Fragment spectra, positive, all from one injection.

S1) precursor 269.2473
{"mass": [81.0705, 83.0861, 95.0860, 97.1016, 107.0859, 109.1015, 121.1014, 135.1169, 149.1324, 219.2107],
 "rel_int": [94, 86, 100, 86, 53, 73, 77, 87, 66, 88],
 "ion": ["C6H9+", "C6H11+", "C7H11+", "C7H13+", "C8H11+", "C8H13+", "", "C10H15+", "", "C16H27+ (loss of CH6O2)"]}
-> Ion formula C17H33O2+; adduct and structure open. Estimated probability 1.00. tR 5.6 min.

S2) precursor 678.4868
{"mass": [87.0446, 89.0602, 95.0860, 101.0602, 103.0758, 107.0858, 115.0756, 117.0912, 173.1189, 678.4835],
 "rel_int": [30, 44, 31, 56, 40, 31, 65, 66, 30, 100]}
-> Fragments with one fitting formula: 117.0912 C6H13O2+, 115.0756 C6H11O2+, 107.0858 C8H11+, 103.0758 C5H11O2+, 101.0602 C5H9O2+, 95.0860 C7H11+, 89.0602 C4H9O2+, 87.0446 C4H7O2+. Commonly read as 89.0602 (polyethylene glycol unit), though other structures fit. No formula scored well. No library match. tR 5.6 min.

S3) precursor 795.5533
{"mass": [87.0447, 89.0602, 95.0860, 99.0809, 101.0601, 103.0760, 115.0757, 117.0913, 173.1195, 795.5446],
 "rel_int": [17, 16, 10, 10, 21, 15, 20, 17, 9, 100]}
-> Fragments with one fitting formula: 117.0913 C6H13O2+, 115.0757 C6H11O2+, 103.0760 C5H11O2+, 101.0601 C5H9O2+, 99.0809 C6H11O+, 95.0860 C7H11+, 89.0602 C4H9O2+, 87.0447 C4H7O2+. Commonly read as 89.0602 (polyethylene glycol unit), though other structures fit. No formula scored well. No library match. tR 5.6 min.

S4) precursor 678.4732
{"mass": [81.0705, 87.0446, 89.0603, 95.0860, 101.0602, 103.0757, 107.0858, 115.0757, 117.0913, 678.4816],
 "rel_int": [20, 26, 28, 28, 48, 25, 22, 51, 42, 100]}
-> Fragments with one fitting formula: 117.0913 C6H13O2+, 115.0757 C6H11O2+, 107.0858 C8H11+, 103.0757 C5H11O2+, 101.0602 C5H9O2+, 95.0860 C7H11+, 89.0603 C4H9O2+, 87.0446 C4H7O2+, 81.0705 C6H9+. Commonly read as 89.0603 (polyethylene glycol unit), though other structures fit. No formula scored well. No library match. tR 5.6 min.

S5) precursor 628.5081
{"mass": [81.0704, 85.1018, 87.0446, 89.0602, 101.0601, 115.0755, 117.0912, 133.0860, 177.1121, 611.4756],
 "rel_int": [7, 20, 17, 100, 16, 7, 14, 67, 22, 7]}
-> Fragments with one fitting formula: 133.0860 C6H13O3+, 117.0912 C6H13O2+, 115.0755 C6H11O2+, 101.0601 C5H9O2+, 89.0602 C4H9O2+, 87.0446 C4H7O2+, 85.1018 C6H13+, 81.0704 C6H9+. Commonly read as 133.0860 (polyethylene glycol unit), 89.0602 (polyethylene glycol unit), though other structures fit. No formula scored well. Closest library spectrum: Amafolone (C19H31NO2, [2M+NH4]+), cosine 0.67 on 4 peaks; too weak to name it. tR 5.6 min.

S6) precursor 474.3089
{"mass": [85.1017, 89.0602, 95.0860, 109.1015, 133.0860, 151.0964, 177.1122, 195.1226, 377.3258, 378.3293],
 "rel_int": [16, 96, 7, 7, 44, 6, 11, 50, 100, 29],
 "ion": ["C6H13+", "C4H9O2+", "C7H11+", "C8H13+", "C6H13O3+", "C6H15O4+", "C8H17O4+", "C8H19O5+", "C21H45O5+ (loss of H3NO3S)", ""]}
-> [M+NH4]+ of C21H44O8S; a weak lead is CCCCCCCCCCCCCOCCOCCOCCOCCOS(=O)(=O)O or something close to it. Class: Organic sulfuric acids and derivatives. Estimated probability 0.61. tR 5.7 min.
Possible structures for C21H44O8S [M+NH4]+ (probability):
  CCCCCCCCCCCCCOCCOCCOCCOCCOS(=O)(=O)O, p=61%
  none of these, p=39%

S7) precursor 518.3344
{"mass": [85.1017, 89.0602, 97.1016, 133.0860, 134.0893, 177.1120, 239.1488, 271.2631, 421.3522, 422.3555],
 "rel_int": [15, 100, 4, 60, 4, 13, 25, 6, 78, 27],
 "ion": ["C6H13+", "C4H9O2+", "C7H13+", "C6H13O3+", "", "C8H17O4+", "C10H23O6+", "C17H35O2+", "C23H49O6+ (loss of H3NO3S)", ""]}
-> [M+NH4]+ of C23H48O9S; a weak lead is CCCCCCCCCCCCCOCCOCCOCCOCCOCCOS(=O)(=O)O or something close to it. Class: Organic sulfuric acids and derivatives. Estimated probability 0.69. tR 5.7 min.
Possible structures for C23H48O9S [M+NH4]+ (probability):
  CCCCCCCCCCCCCOCCOCCOCCOCCOCCOS(=O)(=O)O, p=69%
  none of these, p=31%

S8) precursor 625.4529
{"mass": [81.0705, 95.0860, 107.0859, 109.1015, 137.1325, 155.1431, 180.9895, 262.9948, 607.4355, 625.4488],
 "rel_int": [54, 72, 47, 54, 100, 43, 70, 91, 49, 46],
 "ion": ["C6H9+", "C7H11+", "C8H11+", "C8H13+", "C10H17+", "C10H19O+", "", "", "", "precursor"]}
-> Best ion formula, uncertain: C32H65O11+. This ion alone may not settle the call. Estimated probability 0.61. tR 5.7 min.

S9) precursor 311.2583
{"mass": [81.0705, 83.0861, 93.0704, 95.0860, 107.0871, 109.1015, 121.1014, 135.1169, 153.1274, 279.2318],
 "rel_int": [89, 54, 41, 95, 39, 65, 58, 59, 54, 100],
 "ion": ["C6H9+", "C6H11+", "C7H9+", "C7H11+", "", "C8H13+", "", "C10H15+", "C10H17O+", "C18H31O2+ (loss of CH4O)"]}
-> Likely the lipid FA 18:2;O methyl ester (C19H34O3, [M+H]+). Estimated probability 0.80. tR 5.7 min.

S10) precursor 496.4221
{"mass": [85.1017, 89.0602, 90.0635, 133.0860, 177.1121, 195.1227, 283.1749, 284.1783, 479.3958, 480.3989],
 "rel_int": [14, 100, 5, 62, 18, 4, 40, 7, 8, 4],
 "ion": ["C6H13+", "", "", "", "", "", "C12H27O7+", "", "C26H55O7+ (loss of NH3)", ""]}
-> C26H58NO7+; most likely C26H54O7 as [M+NH4]+. No structure assigned. Estimated probability 0.89. tR 5.7 min.
Possible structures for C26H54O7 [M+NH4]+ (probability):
  3,6,9,12,15,18-Hexaoxadotriacontan-1-ol, CCCCCCCCCCCCCCOCCOCCOCCOCCOCCOCCO, p=30%
  CCCCCCCCCCCCC(C)OCCOCCOCCOCCOCCOCCO (in silico), p=7%
  none of these, p=63%

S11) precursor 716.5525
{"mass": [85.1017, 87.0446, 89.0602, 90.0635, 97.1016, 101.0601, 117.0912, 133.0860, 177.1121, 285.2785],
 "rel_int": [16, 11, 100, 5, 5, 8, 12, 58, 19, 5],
 "ion": ["C6H13+", "C4H7O2+", "C4H9O2+", "", "C7H13+", "C5H9O2+", "C6H13O2+", "C6H13O3+", "C8H17O4+", "C18H37O2+"]}
-> C36H78NO12+; most likely C36H74O12 as [M+NH4]+. No structure assigned. Estimated probability 0.73. tR 5.7 min.
Possible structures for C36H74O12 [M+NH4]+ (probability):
  CCCCCCCCCCCCCCOCCOCCOCCOCCOCCOCCOCCOCCOCCOCCOCCO, p=46%
  none of these, p=54%

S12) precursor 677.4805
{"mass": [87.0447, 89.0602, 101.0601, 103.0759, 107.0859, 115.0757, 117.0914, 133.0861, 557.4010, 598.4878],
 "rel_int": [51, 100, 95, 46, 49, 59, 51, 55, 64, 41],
 "ion": ["C4H7O2+", "C4H9O2+", "C5H9O2+", "C5H11O2+", "C8H11+", "C6H11O2+", "C6H13O2+", "C6H13O3+", "C29H58NaO8+", ""]}
-> C34H70NaO11+; most likely C34H70O11 as [M+Na]+. No structure assigned. This ion alone may not settle the call. Estimated probability 0.89. tR 5.8 min.

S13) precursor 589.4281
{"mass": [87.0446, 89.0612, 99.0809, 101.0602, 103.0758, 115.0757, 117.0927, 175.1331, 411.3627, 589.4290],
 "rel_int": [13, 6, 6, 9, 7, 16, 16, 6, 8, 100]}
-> Fragments with one fitting formula: 115.0757 C6H11O2+, 103.0758 C5H11O2+, 101.0602 C5H9O2+, 99.0809 C6H11O+, 87.0446 C4H7O2+. No formula scored well. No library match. tR 5.8 min.

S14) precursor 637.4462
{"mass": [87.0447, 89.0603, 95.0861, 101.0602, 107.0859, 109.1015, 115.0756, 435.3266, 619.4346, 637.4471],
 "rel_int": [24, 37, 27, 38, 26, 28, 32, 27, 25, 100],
 "ion": ["C4H7O2+", "", "C7H11+", "C5H9O2+", "C8H11+", "C8H13+", "C6H11O2+", "C30H43O2+", "C40H59O5+ (loss of H2O)", "precursor"]}
-> Best ion formula, uncertain: C40H61O6+. Estimated probability 0.87. tR 5.8 min.

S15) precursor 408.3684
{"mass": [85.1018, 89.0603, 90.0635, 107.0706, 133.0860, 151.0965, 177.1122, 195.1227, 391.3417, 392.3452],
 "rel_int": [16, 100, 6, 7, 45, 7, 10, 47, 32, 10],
 "ion": ["C6H13+", "", "", "C4H11O3+", "", "C6H15O4+", "", "C8H19O5+", "C22H47O5+ (loss of NH3)", ""]}
-> [M+NH4]+ of C22H46O5; a weak lead is 2-[2-[2-(2-tetradecoxyethoxy)ethoxy]ethoxy]ethanol, CCCCCCCCCCCCCCOCCOCCOCCOCCO or something close to it. Estimated probability 0.69. tR 5.8 min.
Possible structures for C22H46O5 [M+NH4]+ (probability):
  2-[2-[2-(2-tetradecoxyethoxy)ethoxy]ethoxy]ethanol, CCCCCCCCCCCCCCOCCOCCOCCOCCO, p=69%
  none of these, p=31%

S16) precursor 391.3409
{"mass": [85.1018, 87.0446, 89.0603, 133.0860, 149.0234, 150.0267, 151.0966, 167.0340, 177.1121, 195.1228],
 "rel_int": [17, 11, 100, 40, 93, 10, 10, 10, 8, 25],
 "ion": ["C6H13+", "C4H7O2+", "", "", "", "", "C6H15O4+", "", "", "C8H19O5+"]}
-> Likely 2-[2-[2-(2-tetradecoxyethoxy)ethoxy]ethoxy]ethanol, CCCCCCCCCCCCCCOCCOCCOCCOCCO or a close isomer (C22H46O5, [M+H]+). Estimated probability 0.70. tR 5.8 min.
Possible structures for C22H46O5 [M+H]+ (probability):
  2-[2-[2-(2-tetradecoxyethoxy)ethoxy]ethoxy]ethanol, CCCCCCCCCCCCCCOCCOCCOCCOCCO, p=70%
  none of these, p=30%

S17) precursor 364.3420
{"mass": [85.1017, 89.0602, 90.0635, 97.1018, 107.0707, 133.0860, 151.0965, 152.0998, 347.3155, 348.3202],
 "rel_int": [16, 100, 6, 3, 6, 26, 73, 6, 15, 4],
 "ion": ["C6H13+", "", "", "", "C4H11O3+", "", "C6H15O4+", "", "C20H43O4+ (loss of NH3)", ""]}
-> [M+NH4]+ of C20H42O4; a weak lead is 2-[2-(2-tetradecoxyethoxy)ethoxy]ethanol, CCCCCCCCCCCCCCOCCOCCOCCO or something close to it. Class: Organooxygen compounds. Estimated probability 0.61. tR 5.8 min.
Possible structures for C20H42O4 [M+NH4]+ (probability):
  2-[2-(2-tetradecoxyethoxy)ethoxy]ethanol, CCCCCCCCCCCCCCOCCOCCOCCO, p=61%
  none of these, p=39%

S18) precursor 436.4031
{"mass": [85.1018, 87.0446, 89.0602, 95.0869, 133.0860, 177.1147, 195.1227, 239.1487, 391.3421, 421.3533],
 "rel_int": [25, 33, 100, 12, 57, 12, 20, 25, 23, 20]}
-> Fragments with one fitting formula: 133.0860 C6H13O3+, 89.0602 C4H9O2+, 87.0446 C4H7O2+, 85.1018 C6H13+. Commonly read as 133.0860 (polyethylene glycol unit), 89.0602 (polyethylene glycol unit), though other structures fit. No formula scored well. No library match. tR 5.8 min.

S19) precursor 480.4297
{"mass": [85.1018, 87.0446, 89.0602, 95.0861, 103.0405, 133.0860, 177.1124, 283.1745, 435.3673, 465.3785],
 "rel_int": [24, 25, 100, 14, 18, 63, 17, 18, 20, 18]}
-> Fragments with one fitting formula: 133.0860 C6H13O3+, 95.0861 C7H11+, 89.0602 C4H9O2+, 87.0446 C4H7O2+, 85.1018 C6H13+. Commonly read as 133.0860 (polyethylene glycol unit), 89.0602 (polyethylene glycol unit), though other structures fit. No formula scored well. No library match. tR 5.8 min.

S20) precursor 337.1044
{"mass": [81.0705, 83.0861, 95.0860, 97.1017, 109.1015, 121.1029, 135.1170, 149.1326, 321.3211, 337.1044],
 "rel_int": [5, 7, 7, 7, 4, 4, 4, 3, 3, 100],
 "ion": ["C6H9+", "C6H11+", "C7H11+", "C7H13+", "C8H13+", "", "C10H15+", "", "", "precursor"]}
-> [M+Na]+ of C18H18O5, probably Diethylene glycol dibenzoate, O=C(OCCOCCOC(=O)c1ccccc1)c1ccccc1. This ion alone may not settle the call. Estimated probability 0.79. tR 5.8 min.

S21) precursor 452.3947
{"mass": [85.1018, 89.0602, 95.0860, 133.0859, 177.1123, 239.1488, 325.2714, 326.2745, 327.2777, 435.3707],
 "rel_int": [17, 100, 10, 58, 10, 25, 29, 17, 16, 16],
 "ion": ["C6H13+", "", "C7H11+", "", "", "C10H23O6+", "", "", "", ""]}
-> Best ion formula, uncertain: C24H54NO6+. Estimated probability 0.67. tR 5.8 min.
Possible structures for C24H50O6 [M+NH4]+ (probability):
  CCCCCCCCCCCCCCOCCOCCOCCOCCOCCO, p=38%
  none of these, p=62%

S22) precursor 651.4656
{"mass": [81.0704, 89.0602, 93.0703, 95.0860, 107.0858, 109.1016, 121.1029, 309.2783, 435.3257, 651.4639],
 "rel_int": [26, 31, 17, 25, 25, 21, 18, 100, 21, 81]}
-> Fragments with one fitting formula: 109.1016 C8H13+, 107.0858 C8H11+, 95.0860 C7H11+, 93.0703 C7H9+, 89.0602 C4H9O2+, 81.0704 C6H9+. Commonly read as 89.0602 (polyethylene glycol unit), though other structures fit. No formula scored well. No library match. tR 5.8 min.

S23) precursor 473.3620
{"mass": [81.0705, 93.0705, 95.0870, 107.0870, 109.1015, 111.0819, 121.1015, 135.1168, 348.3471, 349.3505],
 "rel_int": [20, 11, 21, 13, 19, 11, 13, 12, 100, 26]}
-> Ion formula C30H49O4+; adduct and structure open. Much of the strong signal is not assigned to this ion. tR 5.9 min.

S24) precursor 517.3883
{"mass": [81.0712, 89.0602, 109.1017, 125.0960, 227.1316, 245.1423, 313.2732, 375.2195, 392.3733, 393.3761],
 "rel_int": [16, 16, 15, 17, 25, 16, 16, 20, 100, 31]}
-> Fragments with one fitting formula: 109.1017 C8H13+, 89.0602 C4H9O2+. Commonly read as 89.0602 (polyethylene glycol unit), though other structures fit. No formula scored well. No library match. tR 5.9 min.

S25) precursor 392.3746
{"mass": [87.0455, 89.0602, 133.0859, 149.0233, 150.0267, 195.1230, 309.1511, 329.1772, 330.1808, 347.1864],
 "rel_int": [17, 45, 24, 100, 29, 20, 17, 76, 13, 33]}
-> Best ion formula, uncertain: C22H50NO4+. This scan alone may not settle the call. Much of the strong signal is not assigned to this ion. tR 5.9 min.

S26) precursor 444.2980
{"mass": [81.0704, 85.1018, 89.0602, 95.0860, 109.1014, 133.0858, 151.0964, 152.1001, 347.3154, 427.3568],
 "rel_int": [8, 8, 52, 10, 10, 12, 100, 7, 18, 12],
 "ion": ["C6H9+", "C6H13+", "C4H9O2+", "C7H11+", "C8H13+", "C6H13O3+", "C6H15O4+", "", "C20H43O4+ (loss of H3NO3S)", ""]}
-> [M+NH4]+ of C20H42O7S; a weak lead is 2-[2-(2-tetradecoxyethoxy)ethoxy]ethyl hydrogen sulfate, CCCCCCCCCCCCCCOCCOCCOCCOS(=O)(=O)O or something close to it. Estimated probability 0.68. tR 5.9 min.
Possible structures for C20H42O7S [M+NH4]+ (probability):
  2-[2-(2-tetradecoxyethoxy)ethoxy]ethyl hydrogen sulfate, CCCCCCCCCCCCCCOCCOCCOCCOS(=O)(=O)O, p=68%
  none of these, p=32%

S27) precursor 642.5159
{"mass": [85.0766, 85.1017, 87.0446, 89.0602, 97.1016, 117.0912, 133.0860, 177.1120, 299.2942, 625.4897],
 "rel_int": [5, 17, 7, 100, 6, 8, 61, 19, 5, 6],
 "ion": ["", "C6H13+", "C4H7O2+", "C4H9O2+", "C7H13+", "C6H13O2+", "C6H13O3+", "C8H17O4+", "C19H39O2+", "C33H69O10+ (loss of NH3)"]}
-> [M+NH4]+ of C33H68O10; a weak lead is CCCCCCCCCCCCCCCOCCOCCOCCOCCOCCOCCOCCOCCOCCO or something close to it. Class: Organooxygen compounds. Estimated probability 0.52. tR 5.9 min.
Possible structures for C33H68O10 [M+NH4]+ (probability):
  CCCCCCCCCCCCCCCOCCOCCOCCOCCOCCOCCOCCOCCOCCO, p=52%
  none of these, p=48%

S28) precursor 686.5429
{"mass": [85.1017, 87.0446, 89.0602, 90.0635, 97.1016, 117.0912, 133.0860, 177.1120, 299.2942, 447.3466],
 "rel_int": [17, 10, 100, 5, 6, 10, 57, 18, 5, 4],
 "ion": ["C6H13+", "C4H7O2+", "C4H9O2+", "", "C7H13+", "C6H13O2+", "C6H13O3+", "C8H17O4+", "C19H39O2+", ""]}
-> [M+NH4]+ of C35H72O11; a weak lead is CCCCCCCCCCCCCCCOCCOCCOCCOCCOCCOCCOCCOCCOCCOCCO or something close to it. Estimated probability 0.62. tR 5.9 min.
Possible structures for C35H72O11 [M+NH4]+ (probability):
  CCCCCCCCCCCCCCCOCCOCCOCCOCCOCCOCCOCCOCCOCCOCCO, p=62%
  none of these, p=38%

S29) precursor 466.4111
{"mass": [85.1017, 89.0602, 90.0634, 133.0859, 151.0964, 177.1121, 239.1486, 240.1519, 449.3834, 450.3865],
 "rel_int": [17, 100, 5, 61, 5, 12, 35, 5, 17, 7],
 "ion": ["C6H13+", "", "", "", "C6H15O4+", "", "C10H23O6+", "", "C25H53O6+ (loss of NH3)", ""]}
-> [M+NH4]+ of C25H52O6; a weak lead is CCCCCCCCCCCCCCCOCCOCCOCCOCCOCCO or something close to it. Estimated probability 0.54. tR 5.9 min.
Possible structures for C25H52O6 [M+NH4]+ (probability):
  CCCCCCCCCCCCCCCOCCOCCOCCOCCOCCO, p=54%
  none of these, p=46%

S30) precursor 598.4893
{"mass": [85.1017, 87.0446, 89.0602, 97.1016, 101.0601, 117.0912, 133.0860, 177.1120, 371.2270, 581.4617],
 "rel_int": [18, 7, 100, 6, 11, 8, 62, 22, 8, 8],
 "ion": ["C6H13+", "C4H7O2+", "", "C7H13+", "C5H9O2+", "C6H13O2+", "", "", "C16H35O9+", "C31H65O9+ (loss of NH3)"]}
-> [M+NH4]+ of C31H64O9; a weak lead is CCCCCCCCCCCCCCCOCCOCCOCCOCCOCCOCCOCCOCCO or something close to it. Estimated probability 0.67. tR 5.9 min.
Possible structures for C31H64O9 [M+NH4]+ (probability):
  CCCCCCCCCCCCCCCOCCOCCOCCOCCOCCOCCOCCOCCO, p=67%
  none of these, p=33%

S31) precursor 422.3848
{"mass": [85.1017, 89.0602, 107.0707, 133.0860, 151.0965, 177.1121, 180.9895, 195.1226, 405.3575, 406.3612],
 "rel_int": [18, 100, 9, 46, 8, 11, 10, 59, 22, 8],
 "ion": ["C6H13+", "", "C4H11O3+", "", "C6H15O4+", "", "", "C8H19O5+", "C23H49O5+ (loss of NH3)", ""]}
-> [M+NH4]+ of C23H48O5; a weak lead is 2-[2-[2-(2-pentadecoxyethoxy)ethoxy]ethoxy]ethanol, CCCCCCCCCCCCCCCOCCOCCOCCOCCO or something close to it. Estimated probability 0.53. tR 5.9 min.
Possible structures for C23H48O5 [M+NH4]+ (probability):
  2-[2-[2-(2-pentadecoxyethoxy)ethoxy]ethoxy]ethanol, CCCCCCCCCCCCCCCOCCOCCOCCOCCO, p=53%
  none of these, p=47%

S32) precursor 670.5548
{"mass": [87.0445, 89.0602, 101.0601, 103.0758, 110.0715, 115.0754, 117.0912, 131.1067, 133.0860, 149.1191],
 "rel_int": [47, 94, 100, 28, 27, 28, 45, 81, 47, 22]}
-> Fragments with one fitting formula: 133.0860 C6H13O3+, 131.1067 C7H15O2+, 117.0912 C6H13O2+, 115.0754 C6H11O2+, 103.0758 C5H11O2+, 101.0601 C5H9O2+, 89.0602 C4H9O2+, 87.0445 C4H7O2+. Commonly read as 133.0860 (polyethylene glycol unit), 89.0602 (polyethylene glycol unit), though other structures fit. No formula scored well. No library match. tR 5.9 min.

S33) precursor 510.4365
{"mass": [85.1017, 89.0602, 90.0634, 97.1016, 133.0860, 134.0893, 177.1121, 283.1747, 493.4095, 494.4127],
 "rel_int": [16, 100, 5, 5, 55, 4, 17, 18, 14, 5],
 "ion": ["C6H13+", "", "", "C7H13+", "", "", "", "C12H27O7+", "C27H57O7+ (loss of NH3)", ""]}
-> [M+NH4]+ of C27H56O7; a weak lead is CCCCCCCCCCCCCCCOCCOCCOCCOCCOCCOCCO or something close to it. Class: Organooxygen compounds. Estimated probability 0.51. tR 5.9 min.
Possible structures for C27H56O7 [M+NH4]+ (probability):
  CCCCCCCCCCCCCCCOCCOCCOCCOCCOCCOCCO, p=51%
  none of these, p=49%

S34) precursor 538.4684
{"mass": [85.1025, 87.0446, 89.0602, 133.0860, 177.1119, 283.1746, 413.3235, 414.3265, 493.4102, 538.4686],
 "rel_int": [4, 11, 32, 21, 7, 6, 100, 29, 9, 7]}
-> Best ion formula, uncertain: C29H64NO7+. Much of the strong signal is not assigned to this ion. tR 5.9 min.

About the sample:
Listed for the study as a whole: Homo sapiens, environmental samples
Instrument: Orbitrap (Q-Exactive)
Study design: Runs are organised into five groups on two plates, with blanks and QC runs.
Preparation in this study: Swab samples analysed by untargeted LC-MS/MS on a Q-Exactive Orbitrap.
This injection: material: swab
Repository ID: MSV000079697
